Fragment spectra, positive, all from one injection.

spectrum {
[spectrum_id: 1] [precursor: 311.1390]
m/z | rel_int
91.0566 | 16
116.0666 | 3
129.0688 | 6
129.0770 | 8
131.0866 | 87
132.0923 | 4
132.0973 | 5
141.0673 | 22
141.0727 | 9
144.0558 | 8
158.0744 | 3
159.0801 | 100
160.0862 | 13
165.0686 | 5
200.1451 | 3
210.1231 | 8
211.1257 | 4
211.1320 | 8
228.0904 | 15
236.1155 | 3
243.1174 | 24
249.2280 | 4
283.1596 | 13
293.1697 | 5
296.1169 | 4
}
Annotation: Ion formula probably C18H19N2O3+. Eluted at 533 s.
Peaks:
m/z 129.0688 C10H9+ (loss of C8H10N2O3)
m/z 131.0866 C10H11+ (loss of C8H8N2O3)
m/z 141.0673 C6H9N2O2+ (loss of C12H10O)
m/z 159.0801 C11H11O+ (loss of C7H8N2O2)
m/z 165.0686 C13H9+ (loss of C5H10N2O3)

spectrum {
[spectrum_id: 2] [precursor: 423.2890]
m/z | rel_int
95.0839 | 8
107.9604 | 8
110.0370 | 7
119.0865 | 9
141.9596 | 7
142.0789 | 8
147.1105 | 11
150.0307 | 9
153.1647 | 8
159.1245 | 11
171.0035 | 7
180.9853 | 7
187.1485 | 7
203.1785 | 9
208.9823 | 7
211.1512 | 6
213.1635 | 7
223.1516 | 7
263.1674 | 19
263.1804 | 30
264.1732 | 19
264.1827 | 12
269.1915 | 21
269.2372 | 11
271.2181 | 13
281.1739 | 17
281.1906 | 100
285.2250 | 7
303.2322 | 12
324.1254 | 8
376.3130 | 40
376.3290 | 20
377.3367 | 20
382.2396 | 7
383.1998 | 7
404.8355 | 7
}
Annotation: Ion formula probably C28H39O3+. Eluted at 614 s.
Peaks:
m/z 119.0865 C9H11+
m/z 153.1647 C11H21+
m/z 187.1485 C14H19+
m/z 203.1785 C15H23+
m/z 213.1635 C16H21+
m/z 263.1804 C20H23+ (loss of C8H16O3)
m/z 269.1915 C19H25O+ (loss of C9H14O2)
m/z 281.1906 C20H25O+ (loss of C8H14O2)
m/z 303.2322 C20H31O2+ (loss of C8H8O)

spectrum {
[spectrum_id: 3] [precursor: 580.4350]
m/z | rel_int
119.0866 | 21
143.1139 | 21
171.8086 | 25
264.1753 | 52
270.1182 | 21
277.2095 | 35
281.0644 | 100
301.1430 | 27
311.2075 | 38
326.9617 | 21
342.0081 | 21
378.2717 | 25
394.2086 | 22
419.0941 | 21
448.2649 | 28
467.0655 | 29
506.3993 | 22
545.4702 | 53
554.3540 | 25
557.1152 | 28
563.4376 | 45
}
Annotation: Ion formula probably C30H63NO7P+. Eluted at 781 s.

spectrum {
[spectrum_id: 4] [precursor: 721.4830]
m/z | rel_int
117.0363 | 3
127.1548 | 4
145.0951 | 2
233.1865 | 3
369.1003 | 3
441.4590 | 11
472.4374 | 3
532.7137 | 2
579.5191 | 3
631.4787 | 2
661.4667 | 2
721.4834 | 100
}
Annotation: Ion formula probably C39H71NaO8P+. Another ion of the same compound would help confirm this. Eluted at 783 s.

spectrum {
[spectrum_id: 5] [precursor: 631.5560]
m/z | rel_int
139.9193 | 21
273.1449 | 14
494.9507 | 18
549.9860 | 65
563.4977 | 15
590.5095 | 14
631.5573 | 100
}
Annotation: Likely inorganic or metal-containing ion. Eluted at 923 s.

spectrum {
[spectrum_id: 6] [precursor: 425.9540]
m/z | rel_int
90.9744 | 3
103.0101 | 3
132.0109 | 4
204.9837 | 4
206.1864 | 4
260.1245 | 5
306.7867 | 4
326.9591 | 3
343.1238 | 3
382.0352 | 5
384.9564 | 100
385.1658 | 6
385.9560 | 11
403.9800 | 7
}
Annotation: Likely inorganic or metal-containing ion. Eluted at 949 s.

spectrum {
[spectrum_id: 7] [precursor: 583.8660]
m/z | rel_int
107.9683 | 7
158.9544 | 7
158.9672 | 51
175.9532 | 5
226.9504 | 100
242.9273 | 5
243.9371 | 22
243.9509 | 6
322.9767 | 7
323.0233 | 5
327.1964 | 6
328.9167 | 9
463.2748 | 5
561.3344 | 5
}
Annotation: Likely inorganic or metal-containing ion. Eluted at 991 s.

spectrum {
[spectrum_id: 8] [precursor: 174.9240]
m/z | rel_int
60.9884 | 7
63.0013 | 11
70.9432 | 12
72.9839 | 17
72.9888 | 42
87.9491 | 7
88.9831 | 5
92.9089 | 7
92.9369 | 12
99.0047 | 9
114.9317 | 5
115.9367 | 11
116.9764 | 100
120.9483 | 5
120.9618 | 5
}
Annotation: Likely inorganic or metal-containing ion. Eluted at 1023 s.

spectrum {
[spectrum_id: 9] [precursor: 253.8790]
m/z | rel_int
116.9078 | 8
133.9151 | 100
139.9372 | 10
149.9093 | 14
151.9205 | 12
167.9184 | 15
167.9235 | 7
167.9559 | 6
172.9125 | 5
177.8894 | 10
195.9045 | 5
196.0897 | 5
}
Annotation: Likely inorganic or metal-containing ion. Eluted at 1035 s.

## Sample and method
Source given for the study: cover crops
Preparation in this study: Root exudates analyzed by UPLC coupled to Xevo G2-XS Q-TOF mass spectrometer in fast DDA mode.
Material: root exudate
Dataset: CoverCrop RootExudates LCMS/MS DDA
